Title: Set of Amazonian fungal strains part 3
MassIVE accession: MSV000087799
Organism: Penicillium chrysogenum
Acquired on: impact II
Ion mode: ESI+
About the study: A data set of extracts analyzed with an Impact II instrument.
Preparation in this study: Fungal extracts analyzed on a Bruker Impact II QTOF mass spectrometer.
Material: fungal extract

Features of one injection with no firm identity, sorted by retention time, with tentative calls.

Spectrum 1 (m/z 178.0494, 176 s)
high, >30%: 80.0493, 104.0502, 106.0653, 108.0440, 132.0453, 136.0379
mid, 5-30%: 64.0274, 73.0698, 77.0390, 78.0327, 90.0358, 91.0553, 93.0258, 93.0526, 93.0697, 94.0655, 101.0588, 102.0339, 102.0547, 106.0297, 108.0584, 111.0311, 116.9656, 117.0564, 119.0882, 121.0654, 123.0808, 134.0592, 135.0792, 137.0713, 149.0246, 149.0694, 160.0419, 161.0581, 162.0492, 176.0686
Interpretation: C9H8NO3+; most likely C9H7NO3 as [M+H]+. No structure assigned. Confidence 0.90.
Assigned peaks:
  m/z 77.0390 C6H5+ (C3H3NO3 lost)
  m/z 80.0493 C5H6N+ (C4H2O3 lost)
  m/z 91.0553 C7H7+ (C2HNO3 lost)
  m/z 94.0655 C6H8N+ (C3O3 lost)
  m/z 102.0339 C7H4N+ (C2H4O3 lost)
  m/z 104.0502 C7H6N+ (C2H2O3 lost)
  m/z 106.0297 C6H4NO+ (C3H4O2 lost)
  m/z 106.0653 C7H8N+ (C2O3 lost)
  m/z 108.0440 C6H6NO+ (C3H2O2 lost)
  m/z 111.0311 C5H5NO2+•
  m/z 117.0564 C8H7N+•
  m/z 132.0453 C8H6NO+ (CH2O2 lost)
  m/z 134.0592 C8H8NO+ (CO2 lost)

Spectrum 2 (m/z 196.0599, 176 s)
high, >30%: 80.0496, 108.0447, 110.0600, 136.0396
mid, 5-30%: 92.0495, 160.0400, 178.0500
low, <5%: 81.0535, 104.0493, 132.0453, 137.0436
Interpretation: Likely N-Acetyl Mesalazine, CC(=O)Nc1ccc(O)c(C(=O)O)c1 (C9H9NO4, [M+H]+). Confidence 0.82.
Structure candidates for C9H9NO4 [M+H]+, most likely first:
  N-Acetyl Mesalazine, CC(=O)Nc1ccc(O)c(C(=O)O)c1 (82%)
  other (18%)
Assigned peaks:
  m/z 80.0496 C5H6N+ (C4H4O4 lost)
  m/z 92.0495 C6H6N+ (C3H4O4 lost)
  m/z 104.0493 C7H6N+ (C2H4O4 lost)
  m/z 108.0447 C6H6NO+ (C3H4O3 lost)
  m/z 110.0600 C6H8NO+ (C3H2O3 lost)
  m/z 132.0453 C8H6NO+ (CH2O2 + H2O lost)
  m/z 136.0396 C7H6NO2+ (C2H4O2 lost)
  m/z 160.0400 C9H6NO2+ (2 H2O lost)
  m/z 178.0500 C9H8NO3+ (H2O lost)

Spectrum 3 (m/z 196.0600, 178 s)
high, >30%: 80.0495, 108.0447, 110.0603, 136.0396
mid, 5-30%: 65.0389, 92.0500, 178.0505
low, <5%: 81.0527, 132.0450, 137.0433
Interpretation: Likely N-Acetyl Mesalazine, CC(=O)Nc1ccc(O)c(C(=O)O)c1 (C9H9NO4, [M+H]+). Likely class: Benzene and substituted derivatives. Confidence 0.82.
Structure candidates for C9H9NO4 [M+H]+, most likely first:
  N-Acetyl Mesalazine, CC(=O)Nc1ccc(O)c(C(=O)O)c1 (82%)
  other (18%)
Assigned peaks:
  m/z 65.0389 C5H5+ (C4H5NO4 lost)
  m/z 80.0495 C5H6N+ (C4H4O4 lost)
  m/z 92.0500 C6H6N+ (C3H4O4 lost)
  m/z 108.0447 C6H6NO+ (C3H4O3 lost)
  m/z 110.0603 C6H8NO+ (C3H2O3 lost)
  m/z 132.0450 C8H6NO+ (CH2O2 + H2O lost)
  m/z 136.0396 C7H6NO2+ (C2H4O2 lost)
  m/z 178.0505 C9H8NO3+ (H2O lost)

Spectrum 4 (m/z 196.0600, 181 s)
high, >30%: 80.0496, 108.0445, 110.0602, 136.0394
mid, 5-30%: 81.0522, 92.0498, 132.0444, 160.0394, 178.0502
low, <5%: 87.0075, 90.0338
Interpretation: Likely N-Acetyl Mesalazine, CC(=O)Nc1ccc(O)c(C(=O)O)c1 (C9H9NO4, [M+H]+). Likely class: Benzene and substituted derivatives. Confidence 0.82.
Structure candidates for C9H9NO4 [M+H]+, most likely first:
  N-Acetyl Mesalazine, CC(=O)Nc1ccc(O)c(C(=O)O)c1 (82%)
  other (18%)
Assigned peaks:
  m/z 80.0496 C5H6N+ (C4H4O4 lost)
  m/z 87.0075 C3H3O3+ (C6H7NO lost)
  m/z 90.0338 C6H4N+ (C3H6O4 lost)
  m/z 92.0498 C6H6N+ (C3H4O4 lost)
  m/z 108.0445 C6H6NO+ (C3H4O3 lost)
  m/z 110.0602 C6H8NO+ (C3H2O3 lost)
  m/z 132.0444 C8H6NO+ (CH2O2 + H2O lost)
  m/z 136.0394 C7H6NO2+ (C2H4O2 lost)
  m/z 160.0394 C9H6NO2+ (2 H2O lost)
  m/z 178.0502 C9H8NO3+ (H2O lost)

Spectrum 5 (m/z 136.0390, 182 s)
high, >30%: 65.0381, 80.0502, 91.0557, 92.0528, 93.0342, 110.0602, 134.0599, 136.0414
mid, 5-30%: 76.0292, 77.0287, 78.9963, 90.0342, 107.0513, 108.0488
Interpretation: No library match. Formula: undetermined. Losses from the precursor: HNCO to 93.0342, CH2O2 to 90.0342. Low-mass fragments fit 93.0342 C6H5O+, 90.0342 C6H4N+, 80.0502 C5H6N+, 65.0381 C5H5+.

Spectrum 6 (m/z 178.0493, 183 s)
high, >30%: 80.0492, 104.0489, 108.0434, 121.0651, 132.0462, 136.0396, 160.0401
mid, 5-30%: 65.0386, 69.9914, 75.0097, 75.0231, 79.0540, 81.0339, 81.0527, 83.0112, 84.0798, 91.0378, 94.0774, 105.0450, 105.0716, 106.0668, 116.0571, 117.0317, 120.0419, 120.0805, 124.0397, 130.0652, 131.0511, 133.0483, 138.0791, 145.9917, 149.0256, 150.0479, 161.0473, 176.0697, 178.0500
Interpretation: C9H8NO3+; most likely C9H7NO3 as [M+H]+. No structure assigned.

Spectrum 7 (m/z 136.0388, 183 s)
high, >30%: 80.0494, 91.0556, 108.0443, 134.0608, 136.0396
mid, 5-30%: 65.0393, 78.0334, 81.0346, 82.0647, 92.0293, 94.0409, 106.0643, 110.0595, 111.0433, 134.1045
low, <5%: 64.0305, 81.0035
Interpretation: Composition C7H6NO2+; not identified further. Possibly formed in the source.

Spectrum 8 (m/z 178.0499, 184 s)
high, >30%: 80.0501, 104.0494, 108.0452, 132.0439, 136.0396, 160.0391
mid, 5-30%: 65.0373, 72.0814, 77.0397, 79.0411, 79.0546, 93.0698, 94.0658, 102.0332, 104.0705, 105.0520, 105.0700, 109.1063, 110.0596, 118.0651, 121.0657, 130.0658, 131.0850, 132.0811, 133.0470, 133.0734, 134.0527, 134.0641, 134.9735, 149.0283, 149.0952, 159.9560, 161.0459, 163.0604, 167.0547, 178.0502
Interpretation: C9H8NO3+; most likely C9H7NO3 as [M+H]+. No structure assigned. Confidence 0.86.
Assigned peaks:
  m/z 79.0546 C6H7+ (C3HNO3 lost)
  m/z 80.0501 C5H6N+ (C4H2O3 lost)
  m/z 94.0658 C6H8N+ (C3O3 lost)
  m/z 102.0332 C7H4N+ (C2H4O3 lost)
  m/z 104.0494 C7H6N+ (C2H2O3 lost)
  m/z 108.0452 C6H6NO+ (C3H2O2 lost)
  m/z 132.0439 C8H6NO+ (CH2O2 lost)
  m/z 136.0396 C7H6NO2+ (C2H2O lost)
  m/z 160.0391 C9H6NO2+ (H2O lost)
  m/z 178.0502 C9H8NO3+ (precursor)

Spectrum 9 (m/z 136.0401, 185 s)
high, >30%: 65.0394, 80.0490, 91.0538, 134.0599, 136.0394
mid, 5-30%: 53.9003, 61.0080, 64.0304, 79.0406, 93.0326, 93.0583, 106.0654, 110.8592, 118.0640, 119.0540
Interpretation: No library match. Formula: undetermined. Losses from the precursor: C2H5NO2 to 61.0080. Low-mass fragments fit 80.0490 C5H6N+, 65.0394 C5H5+.

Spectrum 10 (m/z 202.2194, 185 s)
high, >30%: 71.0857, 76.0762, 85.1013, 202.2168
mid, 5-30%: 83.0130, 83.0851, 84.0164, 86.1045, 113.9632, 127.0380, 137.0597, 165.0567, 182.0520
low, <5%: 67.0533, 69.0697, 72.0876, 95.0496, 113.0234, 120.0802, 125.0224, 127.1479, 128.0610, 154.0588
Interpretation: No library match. Formula: undetermined.

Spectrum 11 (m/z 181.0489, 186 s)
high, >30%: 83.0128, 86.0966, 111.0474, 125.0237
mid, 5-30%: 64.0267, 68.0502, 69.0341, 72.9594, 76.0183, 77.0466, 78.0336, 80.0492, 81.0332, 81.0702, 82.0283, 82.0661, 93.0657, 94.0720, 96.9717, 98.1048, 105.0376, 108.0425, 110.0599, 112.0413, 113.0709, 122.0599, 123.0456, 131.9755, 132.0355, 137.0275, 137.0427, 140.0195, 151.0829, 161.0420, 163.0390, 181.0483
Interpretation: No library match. Formula: undetermined. Low-mass fragments fit 125.0237 C6H5O3+, 83.0128 C4H3O2+, 81.0702 C6H9+, 78.0336 C5H4N+, 69.0341 C4H5O+.

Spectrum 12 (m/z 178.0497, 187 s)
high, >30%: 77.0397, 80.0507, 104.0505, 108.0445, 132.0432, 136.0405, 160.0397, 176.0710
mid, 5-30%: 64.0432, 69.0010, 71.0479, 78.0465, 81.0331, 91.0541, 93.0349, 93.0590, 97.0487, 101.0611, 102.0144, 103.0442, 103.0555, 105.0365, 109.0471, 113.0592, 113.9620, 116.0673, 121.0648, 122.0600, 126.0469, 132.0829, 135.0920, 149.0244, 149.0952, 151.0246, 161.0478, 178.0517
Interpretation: Ion formula probably C9H8NO3+.

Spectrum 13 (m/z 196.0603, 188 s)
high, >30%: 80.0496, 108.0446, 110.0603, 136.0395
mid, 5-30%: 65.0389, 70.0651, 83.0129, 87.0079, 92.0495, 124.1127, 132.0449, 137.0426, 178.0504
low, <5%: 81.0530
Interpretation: Likely N-Acetyl Mesalazine, CC(=O)Nc1ccc(O)c(C(=O)O)c1 (C9H9NO4, [M+H]+). Confidence 0.80.
Structure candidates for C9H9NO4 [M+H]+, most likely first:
  N-Acetyl Mesalazine, CC(=O)Nc1ccc(O)c(C(=O)O)c1 (80%)
  other (20%)
Assigned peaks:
  m/z 65.0389 C5H5+ (C4H5NO4 lost)
  m/z 80.0496 C5H6N+ (C4H4O4 lost)
  m/z 83.0129 C4H3O2+ (C5H7NO2 lost)
  m/z 87.0079 C3H3O3+ (C6H7NO lost)
  m/z 92.0495 C6H6N+ (C3H4O4 lost)
  m/z 108.0446 C6H6NO+ (C3H4O3 lost)
  m/z 110.0603 C6H8NO+ (C3H2O3 lost)
  m/z 132.0449 C8H6NO+ (CH2O2 + H2O lost)
  m/z 136.0395 C7H6NO2+ (C2H4O2 lost)
  m/z 178.0504 C9H8NO3+ (H2O lost)

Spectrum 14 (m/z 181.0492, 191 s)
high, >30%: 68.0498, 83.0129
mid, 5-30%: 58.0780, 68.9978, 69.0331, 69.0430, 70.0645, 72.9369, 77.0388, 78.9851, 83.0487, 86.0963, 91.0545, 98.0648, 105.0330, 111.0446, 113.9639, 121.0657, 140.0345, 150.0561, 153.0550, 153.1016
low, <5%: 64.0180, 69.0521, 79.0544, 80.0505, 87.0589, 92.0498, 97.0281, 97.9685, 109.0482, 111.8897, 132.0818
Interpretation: C9H9O4+; most likely C9H8O4 as [M+H]+. No structure assigned. Confidence 0.85.
Assigned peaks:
  m/z 68.9978 C3HO2+ (C6H8O2 lost)
  m/z 69.0331 C4H5O+ (C5H4O3 lost)
  m/z 77.0388 C6H5+ (C3H4O4 lost)
  m/z 79.0544 C6H7+ (C3H2O4 lost)
  m/z 83.0129 C4H3O2+ (C5H6O2 lost)
  m/z 83.0487 C5H7O+ (C4H2O3 lost)
  m/z 91.0545 C7H7+ (C2H2O4 lost)
  m/z 97.0281 C5H5O2+ (C4H4O2 lost)
  m/z 105.0330 C7H5O+ (C2H4O3 lost)
  m/z 111.0446 C6H7O2+ (C3H2O2 lost)
  m/z 153.0550 C8H9O3+ (CO lost)

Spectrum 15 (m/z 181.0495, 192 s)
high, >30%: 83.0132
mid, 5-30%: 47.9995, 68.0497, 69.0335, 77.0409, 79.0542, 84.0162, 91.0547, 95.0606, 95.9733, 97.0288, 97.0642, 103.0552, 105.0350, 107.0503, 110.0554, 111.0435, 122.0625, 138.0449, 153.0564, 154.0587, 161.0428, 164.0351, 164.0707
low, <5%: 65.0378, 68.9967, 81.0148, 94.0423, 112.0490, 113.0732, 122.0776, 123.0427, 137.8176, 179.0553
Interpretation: C9H9O4+; most likely C9H8O4 as [M+H]+. No structure assigned. Confidence 0.78.
Assigned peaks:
  m/z 65.0378 C5H5+ (C4H4O4 lost)
  m/z 68.9967 C3HO2+ (C6H8O2 lost)
  m/z 69.0335 C4H5O+ (C5H4O3 lost)
  m/z 79.0542 C6H7+ (C3H2O4 lost)
  m/z 83.0132 C4H3O2+ (C5H6O2 lost)
  m/z 91.0547 C7H7+ (C2H2O4 lost)
  m/z 97.0288 C5H5O2+ (C4H4O2 lost)
  m/z 97.0642 C6H9O+ (C3O3 lost)
  m/z 103.0552 C8H7+ (CH2O4 lost)
  m/z 111.0435 C6H7O2+ (C3H2O2 lost)
